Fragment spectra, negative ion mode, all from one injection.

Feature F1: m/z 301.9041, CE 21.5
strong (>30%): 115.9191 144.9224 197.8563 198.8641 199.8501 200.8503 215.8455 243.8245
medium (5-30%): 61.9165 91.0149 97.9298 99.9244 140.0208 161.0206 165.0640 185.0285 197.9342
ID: Reads as inorganic or metal-containing ion. (p = 0.80). Elutes at 254 s.

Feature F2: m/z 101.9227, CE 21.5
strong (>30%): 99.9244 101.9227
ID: Reads as inorganic or metal-containing ion. This scan alone may not settle the call. (p = 0.78) The spectrum may be mixed. Elutes at 254 s.

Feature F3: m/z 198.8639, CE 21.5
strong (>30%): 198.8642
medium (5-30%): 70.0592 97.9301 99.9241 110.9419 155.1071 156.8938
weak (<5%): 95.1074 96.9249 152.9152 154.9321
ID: Reads as inorganic or metal-containing ion. This scan alone may not settle the call. (p = 0.78). Elutes at 252 s.

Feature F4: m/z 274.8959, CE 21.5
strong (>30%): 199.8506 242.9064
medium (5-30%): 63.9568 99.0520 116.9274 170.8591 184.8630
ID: Reads as inorganic or metal-containing ion. (p = 0.80). Elutes at 251 s.

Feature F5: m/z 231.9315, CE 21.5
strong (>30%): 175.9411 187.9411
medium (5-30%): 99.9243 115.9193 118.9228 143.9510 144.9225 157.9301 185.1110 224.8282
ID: Reads as inorganic or metal-containing ion. (p = 0.80). Elutes at 252 s.

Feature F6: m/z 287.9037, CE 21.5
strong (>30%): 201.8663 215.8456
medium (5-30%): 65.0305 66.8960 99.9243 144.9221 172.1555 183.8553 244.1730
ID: Reads as inorganic or metal-containing ion. (p = 0.80). Elutes at 248 s.

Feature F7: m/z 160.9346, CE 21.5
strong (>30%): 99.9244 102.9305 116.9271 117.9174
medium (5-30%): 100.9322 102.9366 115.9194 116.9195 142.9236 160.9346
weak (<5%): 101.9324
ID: Reads as inorganic or metal-containing ion. (p = 0.80) The spectrum may be mixed. Elutes at 251 s.

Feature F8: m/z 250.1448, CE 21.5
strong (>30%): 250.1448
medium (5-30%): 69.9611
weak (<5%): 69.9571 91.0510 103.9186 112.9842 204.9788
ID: Reads as inorganic or metal-containing ion. This scan alone may not settle the call. (p = 0.78). Elutes at 250 s.

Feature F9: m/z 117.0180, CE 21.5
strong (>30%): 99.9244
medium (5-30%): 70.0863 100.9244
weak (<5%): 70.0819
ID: Reads as inorganic or metal-containing ion. (p = 0.80) The spectrum may be mixed. Elutes at 249 s.

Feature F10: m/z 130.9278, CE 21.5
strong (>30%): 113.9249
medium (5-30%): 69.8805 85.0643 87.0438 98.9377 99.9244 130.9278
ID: Reads as inorganic or metal-containing ion. (p = 0.80). Elutes at 249 s.

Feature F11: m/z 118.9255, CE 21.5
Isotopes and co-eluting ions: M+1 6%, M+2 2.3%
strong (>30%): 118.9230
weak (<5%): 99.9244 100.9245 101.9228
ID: Reads as inorganic or metal-containing ion. (p = 0.80). Elutes at 249 s.

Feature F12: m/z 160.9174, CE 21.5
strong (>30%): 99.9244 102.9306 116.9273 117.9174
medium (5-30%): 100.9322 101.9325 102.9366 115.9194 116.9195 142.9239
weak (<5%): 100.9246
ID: Reads as inorganic or metal-containing ion. (p = 0.80) The spectrum may be mixed. Elutes at 251 s.

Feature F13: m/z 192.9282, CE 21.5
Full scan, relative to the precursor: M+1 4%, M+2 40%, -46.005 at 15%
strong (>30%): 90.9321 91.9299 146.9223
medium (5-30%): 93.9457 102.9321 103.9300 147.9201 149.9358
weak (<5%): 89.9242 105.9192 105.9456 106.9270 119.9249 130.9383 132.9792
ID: Reads as inorganic or metal-containing ion. (p = 0.80). Elutes at 250 s.

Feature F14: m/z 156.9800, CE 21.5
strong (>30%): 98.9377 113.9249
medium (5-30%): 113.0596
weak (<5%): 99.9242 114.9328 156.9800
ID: Reads as inorganic or metal-containing ion. (p = 0.80). Elutes at 253 s.

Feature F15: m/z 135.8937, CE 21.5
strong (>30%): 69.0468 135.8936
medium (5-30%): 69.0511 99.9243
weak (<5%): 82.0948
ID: Reads as inorganic or metal-containing ion. This scan alone may not settle the call. (p = 0.78). Elutes at 254 s.

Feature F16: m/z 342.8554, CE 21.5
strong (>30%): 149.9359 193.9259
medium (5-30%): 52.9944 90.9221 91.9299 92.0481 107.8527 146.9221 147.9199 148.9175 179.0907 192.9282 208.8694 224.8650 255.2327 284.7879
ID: Reads as inorganic or metal-containing ion. (p = 0.80). Elutes at 252 s.

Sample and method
Sample origin: Solanum lycopersicum
Acquired on: Thermo Q Exactive Plus Orbitrap
Study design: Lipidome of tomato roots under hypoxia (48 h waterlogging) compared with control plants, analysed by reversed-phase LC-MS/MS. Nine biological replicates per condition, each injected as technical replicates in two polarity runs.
Sample metadata: method: C30 reversed phase, negative mode; strain: Moneymaker; extract: isopropanol/chloroform/methanol lipid extraction; treatment: control (no waterlogging); material: roots
Title: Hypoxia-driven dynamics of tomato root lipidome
